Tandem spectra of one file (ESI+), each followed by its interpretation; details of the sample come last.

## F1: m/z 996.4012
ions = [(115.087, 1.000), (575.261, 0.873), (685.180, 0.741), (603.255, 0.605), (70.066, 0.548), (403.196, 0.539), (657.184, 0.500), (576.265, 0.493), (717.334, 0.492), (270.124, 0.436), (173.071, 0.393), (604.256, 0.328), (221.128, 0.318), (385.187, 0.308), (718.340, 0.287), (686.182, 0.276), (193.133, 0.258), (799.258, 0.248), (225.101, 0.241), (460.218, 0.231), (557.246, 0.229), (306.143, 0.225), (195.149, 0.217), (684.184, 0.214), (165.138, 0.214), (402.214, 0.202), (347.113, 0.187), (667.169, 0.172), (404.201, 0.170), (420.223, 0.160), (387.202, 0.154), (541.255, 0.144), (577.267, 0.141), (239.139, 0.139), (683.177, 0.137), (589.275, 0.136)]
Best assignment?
Small ions: 165.138 C10H17N2+, 115.087 C5H11N2O+, 70.066 C4H8N+. Possible markers: 70.066 (proline immonium). No formula scored well. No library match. tR 763 s.

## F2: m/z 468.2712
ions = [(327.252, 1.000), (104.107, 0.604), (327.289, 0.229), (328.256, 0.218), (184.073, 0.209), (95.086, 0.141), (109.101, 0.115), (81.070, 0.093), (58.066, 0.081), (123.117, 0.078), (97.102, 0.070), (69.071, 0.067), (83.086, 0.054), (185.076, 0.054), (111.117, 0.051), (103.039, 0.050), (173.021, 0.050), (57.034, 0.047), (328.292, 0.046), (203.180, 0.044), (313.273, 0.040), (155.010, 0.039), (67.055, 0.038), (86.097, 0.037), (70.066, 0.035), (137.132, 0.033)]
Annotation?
Small ions: 123.117 C9H15+, 111.117 C8H15+, 109.101 C8H13+, 104.107 C5H14NO+, 103.039 C4H7O3+, 97.102 C7H13+, 95.086 C7H11+, 83.086 C6H11+, 81.070 C6H9+, 69.071 C5H9+, 58.066 C3H8N+. Possible markers: 104.107 (choline). No formula scored well. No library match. tR 766 s.

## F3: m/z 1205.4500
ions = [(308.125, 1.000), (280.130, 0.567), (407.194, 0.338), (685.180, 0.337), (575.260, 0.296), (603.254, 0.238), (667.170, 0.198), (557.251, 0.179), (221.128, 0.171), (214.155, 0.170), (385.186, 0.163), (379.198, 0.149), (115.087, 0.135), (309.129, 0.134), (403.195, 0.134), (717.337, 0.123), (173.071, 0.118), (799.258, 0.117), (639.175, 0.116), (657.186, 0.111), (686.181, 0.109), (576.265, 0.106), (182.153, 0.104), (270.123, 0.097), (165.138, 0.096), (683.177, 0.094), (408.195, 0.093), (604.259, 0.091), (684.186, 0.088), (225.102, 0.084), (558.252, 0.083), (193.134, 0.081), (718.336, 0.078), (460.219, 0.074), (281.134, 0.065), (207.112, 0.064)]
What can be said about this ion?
Small ions: 165.138 C10H17N2+, 115.087 C5H11N2O+. No formula scored well. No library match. tR 771 s.

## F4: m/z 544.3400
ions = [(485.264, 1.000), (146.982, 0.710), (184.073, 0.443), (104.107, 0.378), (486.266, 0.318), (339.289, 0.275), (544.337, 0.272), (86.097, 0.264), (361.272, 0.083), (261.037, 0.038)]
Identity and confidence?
Small ions: 104.107 C5H14NO+, 86.097 C5H12N+. Possible markers: 104.107 (choline). No formula scored well. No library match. tR 775 s.

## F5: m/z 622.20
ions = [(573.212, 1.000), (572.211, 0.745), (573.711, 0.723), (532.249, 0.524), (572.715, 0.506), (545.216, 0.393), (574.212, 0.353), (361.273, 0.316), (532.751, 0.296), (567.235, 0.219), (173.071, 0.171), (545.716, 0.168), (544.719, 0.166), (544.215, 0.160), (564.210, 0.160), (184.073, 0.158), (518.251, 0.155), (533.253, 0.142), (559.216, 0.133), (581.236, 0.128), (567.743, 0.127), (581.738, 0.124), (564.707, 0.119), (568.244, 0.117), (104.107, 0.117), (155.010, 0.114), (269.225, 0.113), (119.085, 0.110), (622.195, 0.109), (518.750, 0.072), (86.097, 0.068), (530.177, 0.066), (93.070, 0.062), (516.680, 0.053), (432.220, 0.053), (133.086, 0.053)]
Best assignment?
Small ions: 119.085 C9H11+, 104.107 C5H14NO+, 93.070 C7H9+, 86.097 C5H12N+. No formula scored well. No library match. tR 776 s.

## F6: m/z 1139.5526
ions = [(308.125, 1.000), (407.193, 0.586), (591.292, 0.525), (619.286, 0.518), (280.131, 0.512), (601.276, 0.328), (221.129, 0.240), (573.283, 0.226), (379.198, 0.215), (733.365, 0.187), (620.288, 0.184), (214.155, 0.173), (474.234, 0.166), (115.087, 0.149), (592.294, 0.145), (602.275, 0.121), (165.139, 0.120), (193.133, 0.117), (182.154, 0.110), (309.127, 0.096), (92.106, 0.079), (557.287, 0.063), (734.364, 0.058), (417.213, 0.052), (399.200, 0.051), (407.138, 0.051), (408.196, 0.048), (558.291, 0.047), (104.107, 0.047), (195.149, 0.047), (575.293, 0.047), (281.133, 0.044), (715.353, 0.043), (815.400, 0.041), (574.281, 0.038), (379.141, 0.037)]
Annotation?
Small ions: 165.139 C10H17N2+, 115.087 C5H11N2O+. No formula scored well. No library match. tR 778 s.

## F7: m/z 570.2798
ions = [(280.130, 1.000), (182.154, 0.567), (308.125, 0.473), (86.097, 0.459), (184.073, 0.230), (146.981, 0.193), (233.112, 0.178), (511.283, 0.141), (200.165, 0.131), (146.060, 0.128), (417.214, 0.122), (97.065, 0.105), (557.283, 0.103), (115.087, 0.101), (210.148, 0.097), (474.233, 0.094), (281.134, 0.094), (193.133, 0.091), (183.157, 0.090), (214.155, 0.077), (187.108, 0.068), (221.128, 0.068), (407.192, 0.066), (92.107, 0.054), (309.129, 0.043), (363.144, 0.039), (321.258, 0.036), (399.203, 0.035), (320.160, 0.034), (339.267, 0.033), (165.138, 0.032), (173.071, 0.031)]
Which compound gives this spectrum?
Small ions: 115.087 C5H11N2O+, 97.065 C6H9O+, 86.097 C5H12N+. No formula scored well. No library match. tR 778 s.

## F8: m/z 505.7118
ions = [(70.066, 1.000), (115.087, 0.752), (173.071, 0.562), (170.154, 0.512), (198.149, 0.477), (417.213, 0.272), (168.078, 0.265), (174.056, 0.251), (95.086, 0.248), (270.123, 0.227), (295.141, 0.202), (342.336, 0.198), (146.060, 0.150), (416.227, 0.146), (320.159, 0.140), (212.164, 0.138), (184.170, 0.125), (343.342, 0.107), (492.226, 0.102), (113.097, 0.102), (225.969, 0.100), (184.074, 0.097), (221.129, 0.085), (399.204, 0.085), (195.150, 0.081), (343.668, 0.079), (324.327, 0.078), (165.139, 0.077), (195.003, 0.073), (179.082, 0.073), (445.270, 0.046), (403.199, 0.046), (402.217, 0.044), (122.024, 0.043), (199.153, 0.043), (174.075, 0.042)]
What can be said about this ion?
Small ions: 165.139 C10H17N2+, 115.087 C5H11N2O+, 113.097 C7H13O+, 95.086 C7H11+, 70.066 C4H8N+. Possible markers: 70.066 (proline immonium). No formula scored well. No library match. tR 778 s.

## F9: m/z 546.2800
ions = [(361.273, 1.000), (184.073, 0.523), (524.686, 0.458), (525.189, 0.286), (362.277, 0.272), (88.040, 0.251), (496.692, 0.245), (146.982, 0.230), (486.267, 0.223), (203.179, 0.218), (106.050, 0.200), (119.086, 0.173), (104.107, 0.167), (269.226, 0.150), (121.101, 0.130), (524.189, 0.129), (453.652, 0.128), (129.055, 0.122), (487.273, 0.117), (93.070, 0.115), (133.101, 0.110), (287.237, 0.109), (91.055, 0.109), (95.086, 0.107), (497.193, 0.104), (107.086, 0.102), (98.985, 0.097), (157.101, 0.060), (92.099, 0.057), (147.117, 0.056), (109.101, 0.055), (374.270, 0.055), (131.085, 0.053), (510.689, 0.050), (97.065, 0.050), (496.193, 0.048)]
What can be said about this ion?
Small ions: 157.101 C12H13+, 147.117 C11H15+, 133.101 C10H13+, 131.085 C10H11+, 129.055 C6H9O3+, 121.101 C9H13+, 119.086 C9H11+, 109.101 C8H13+, 107.086 C8H11+, 106.050 C3H8NO3+, 104.107 C5H14NO+, 95.086 C7H11+, 93.070 C7H9+, 91.055 C7H7+, 88.040 C3H6NO2+. Possible markers: 104.107 (choline). No formula scored well. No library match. tR 780 s.

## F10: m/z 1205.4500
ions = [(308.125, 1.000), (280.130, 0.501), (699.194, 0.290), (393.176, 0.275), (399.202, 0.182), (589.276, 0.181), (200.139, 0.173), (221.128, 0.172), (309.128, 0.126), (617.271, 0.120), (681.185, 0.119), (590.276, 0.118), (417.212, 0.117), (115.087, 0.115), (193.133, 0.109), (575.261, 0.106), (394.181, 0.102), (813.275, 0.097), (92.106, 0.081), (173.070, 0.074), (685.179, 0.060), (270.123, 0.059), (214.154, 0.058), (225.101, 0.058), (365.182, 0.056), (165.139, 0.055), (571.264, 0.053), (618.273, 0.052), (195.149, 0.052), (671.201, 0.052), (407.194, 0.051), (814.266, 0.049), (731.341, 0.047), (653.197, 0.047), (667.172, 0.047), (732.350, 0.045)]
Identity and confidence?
Small ions: 165.139 C10H17N2+, 115.087 C5H11N2O+. No formula scored well. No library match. tR 784 s.

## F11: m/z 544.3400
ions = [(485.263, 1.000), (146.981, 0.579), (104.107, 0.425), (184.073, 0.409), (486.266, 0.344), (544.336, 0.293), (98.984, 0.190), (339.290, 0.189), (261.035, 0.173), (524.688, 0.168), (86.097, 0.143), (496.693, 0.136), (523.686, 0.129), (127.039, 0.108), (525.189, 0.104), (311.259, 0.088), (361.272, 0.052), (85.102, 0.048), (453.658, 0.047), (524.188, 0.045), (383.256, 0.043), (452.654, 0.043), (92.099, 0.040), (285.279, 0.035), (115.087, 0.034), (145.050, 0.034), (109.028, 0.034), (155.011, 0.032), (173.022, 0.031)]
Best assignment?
Small ions: 127.039 C6H7O3+, 104.107 C5H14NO+, 86.097 C5H12N+. Possible markers: 104.107 (choline). No formula scored well. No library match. tR 787 s.

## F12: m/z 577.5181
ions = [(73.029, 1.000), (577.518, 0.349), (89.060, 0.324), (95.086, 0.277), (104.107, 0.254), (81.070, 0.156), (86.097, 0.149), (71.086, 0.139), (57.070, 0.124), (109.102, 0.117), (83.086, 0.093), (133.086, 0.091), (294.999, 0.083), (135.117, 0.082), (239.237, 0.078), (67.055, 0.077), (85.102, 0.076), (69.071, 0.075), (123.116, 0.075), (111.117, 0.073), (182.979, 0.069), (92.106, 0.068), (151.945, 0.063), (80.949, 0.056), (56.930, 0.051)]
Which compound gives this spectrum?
Small ions: 135.117 C10H15+, 111.117 C8H15+, 109.102 C8H13+, 104.107 C5H14NO+, 95.086 C7H11+, 89.060 C4H9O2+, 86.097 C5H12N+, 85.102 C6H13+, 83.086 C6H11+, 81.070 C6H9+, 73.029 C3H5O2+, 71.086 C5H11+, 69.071 C5H9+, 67.055 C5H7+, 57.070 C4H9+. Possible markers: 104.107 (choline), 89.060 (polyethylene glycol unit). No formula scored well. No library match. tR 787 s.

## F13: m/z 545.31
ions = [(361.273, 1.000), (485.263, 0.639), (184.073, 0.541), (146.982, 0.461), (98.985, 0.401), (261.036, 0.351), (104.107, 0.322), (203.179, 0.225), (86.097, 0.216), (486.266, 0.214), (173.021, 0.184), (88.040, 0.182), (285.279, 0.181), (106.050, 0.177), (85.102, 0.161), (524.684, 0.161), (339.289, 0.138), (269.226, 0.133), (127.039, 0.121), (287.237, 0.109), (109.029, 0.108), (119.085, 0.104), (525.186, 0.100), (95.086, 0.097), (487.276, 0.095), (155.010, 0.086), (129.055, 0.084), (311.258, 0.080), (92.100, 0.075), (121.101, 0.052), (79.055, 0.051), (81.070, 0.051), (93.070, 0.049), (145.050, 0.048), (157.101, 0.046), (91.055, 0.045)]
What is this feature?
Small ions: 127.039 C6H7O3+, 121.101 C9H13+, 119.085 C9H11+, 109.029 C6H5O2+, 106.050 C3H8NO3+, 104.107 C5H14NO+, 95.086 C7H11+, 88.040 C3H6NO2+, 86.097 C5H12N+, 85.102 C6H13+, 81.070 C6H9+, 79.055 C6H7+. Possible markers: 104.107 (choline). No formula scored well. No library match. tR 791 s.

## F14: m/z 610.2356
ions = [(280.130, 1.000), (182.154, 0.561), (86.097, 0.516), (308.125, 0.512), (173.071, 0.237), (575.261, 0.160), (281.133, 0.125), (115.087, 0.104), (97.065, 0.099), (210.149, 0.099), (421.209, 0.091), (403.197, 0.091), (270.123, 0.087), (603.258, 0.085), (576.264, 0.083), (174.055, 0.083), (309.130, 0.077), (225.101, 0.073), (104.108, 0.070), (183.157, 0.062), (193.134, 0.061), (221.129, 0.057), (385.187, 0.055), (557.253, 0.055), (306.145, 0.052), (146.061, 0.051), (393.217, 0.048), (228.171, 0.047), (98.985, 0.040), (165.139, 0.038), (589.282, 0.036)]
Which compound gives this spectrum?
Small ions: 115.087 C5H11N2O+, 104.108 C5H14NO+, 97.065 C6H9O+, 86.097 C5H12N+. Possible markers: 86.097 (leucine or isoleucine immonium). No formula scored well. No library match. tR 793 s.

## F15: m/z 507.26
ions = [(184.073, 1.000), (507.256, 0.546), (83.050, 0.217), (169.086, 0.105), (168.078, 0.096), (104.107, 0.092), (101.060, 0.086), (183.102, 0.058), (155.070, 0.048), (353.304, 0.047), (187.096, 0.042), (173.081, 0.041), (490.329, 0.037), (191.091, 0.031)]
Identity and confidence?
Small ions: 104.107 C5H14NO+, 101.060 C5H9O2+, 83.050 C5H7O+. No formula scored well. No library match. tR 795 s.

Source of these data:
Organism or sample type: Theonella swinhoei
Mass spectrometer: Q Exactive
Preparation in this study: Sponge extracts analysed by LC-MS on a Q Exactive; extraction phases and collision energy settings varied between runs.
Material: sponge tissue
Dataset: Theonella swinhoei (white chemotype)
MassIVE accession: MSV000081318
